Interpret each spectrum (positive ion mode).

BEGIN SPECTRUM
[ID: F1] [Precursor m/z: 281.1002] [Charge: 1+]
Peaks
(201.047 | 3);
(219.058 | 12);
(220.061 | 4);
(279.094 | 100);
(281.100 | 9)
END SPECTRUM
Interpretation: Tentative composition C12H18NaO6+. This ion alone may not settle the call. Much of the strong signal is not assigned to this ion. Eluted at 10.1 min.

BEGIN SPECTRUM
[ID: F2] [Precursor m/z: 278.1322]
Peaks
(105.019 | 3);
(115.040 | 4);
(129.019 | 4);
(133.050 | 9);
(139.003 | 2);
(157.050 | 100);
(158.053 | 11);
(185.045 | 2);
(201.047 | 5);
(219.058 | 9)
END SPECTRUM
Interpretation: Likely Triethyl citrate, CCOC(=O)CC(O)(CC(=O)OCC)C(=O)OCC (C12H20O7, [M+H]+). Likely class: Carboxylic acids and derivatives. The selected precursor is its M+1 isotope peak. Eluted at 12.2 min.

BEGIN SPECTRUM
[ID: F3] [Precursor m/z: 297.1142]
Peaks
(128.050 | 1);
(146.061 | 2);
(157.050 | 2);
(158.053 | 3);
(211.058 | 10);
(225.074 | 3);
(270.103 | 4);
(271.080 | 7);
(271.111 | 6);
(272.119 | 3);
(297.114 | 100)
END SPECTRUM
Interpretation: Mass differences fit HCN to 270.103. Low-mass fragments fit 128.050 C9H6N+. Eluted at 8.2 min.

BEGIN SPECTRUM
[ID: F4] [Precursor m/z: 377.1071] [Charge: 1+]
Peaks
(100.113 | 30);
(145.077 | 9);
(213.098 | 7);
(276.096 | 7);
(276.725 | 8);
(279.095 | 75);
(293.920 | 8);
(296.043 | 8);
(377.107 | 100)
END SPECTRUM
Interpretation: Low-mass fragments fit 145.077 C9H9N2+, 100.113 C6H14N+. Eluted at 10.1 min.

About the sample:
Sample origin: Homo sapiens
Acquired on: Q Exactive
Material: cultured cells
Project: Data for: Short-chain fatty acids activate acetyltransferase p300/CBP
